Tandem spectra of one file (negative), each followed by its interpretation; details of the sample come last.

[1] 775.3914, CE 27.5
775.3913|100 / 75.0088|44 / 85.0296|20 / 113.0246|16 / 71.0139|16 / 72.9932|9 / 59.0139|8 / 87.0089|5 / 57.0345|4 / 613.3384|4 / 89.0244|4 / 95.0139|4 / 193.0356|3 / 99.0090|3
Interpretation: Best ion formula, uncertain: C41H59O14-. Confidence 0.58.
Peak assignments: 57.0345: C3H5O-; 59.0139: C2H3O2-; 71.0139: C3H3O2-; 72.9932: C2HO3-; 75.0088: C2H3O3-; 85.0296: C4H5O2-; 87.0089: C3H3O3-; 89.0244: C3H5O3-; 95.0139: C5H3O2-; 99.0090: C4H3O3-; 113.0246: C5H5O3-; 193.0356: C6H9O7-; 613.3384: C35H49O9-; 775.3913: C41H59O14- (precursor)

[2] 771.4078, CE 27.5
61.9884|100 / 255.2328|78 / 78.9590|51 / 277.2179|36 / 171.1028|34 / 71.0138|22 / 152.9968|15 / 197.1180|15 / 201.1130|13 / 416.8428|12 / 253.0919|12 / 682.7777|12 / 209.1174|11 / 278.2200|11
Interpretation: By mass alone: 171.1028 C9H15O3-, 71.0138 C3H3O2-. No formula scored well. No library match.

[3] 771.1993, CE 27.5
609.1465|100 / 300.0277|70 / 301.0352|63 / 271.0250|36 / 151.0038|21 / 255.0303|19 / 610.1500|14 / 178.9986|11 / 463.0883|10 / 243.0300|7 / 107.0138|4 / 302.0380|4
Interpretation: [M-H]- of C33H40O21; a weak lead is CC1OC(OCC2OC(Oc3c(-c4ccc(O)c(O)c4)oc4cc(O)cc(O)c4c3=O)C(O)C(O)C2OC2OC(CO)C(O)C(O)C2O)C(O)C(O)C1O or something close to it. Class: Flavonoids. Confidence 0.52.
Peak assignments: 243.0300: C13H7O5-; 300.0277: C15H8O7-•; 301.0352: C15H9O7-; 463.0883: C21H19O12-; 609.1465: C27H29O16-

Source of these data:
Species named by the depositors: Ilex latifolia
Instrument: Q Exactive
Project: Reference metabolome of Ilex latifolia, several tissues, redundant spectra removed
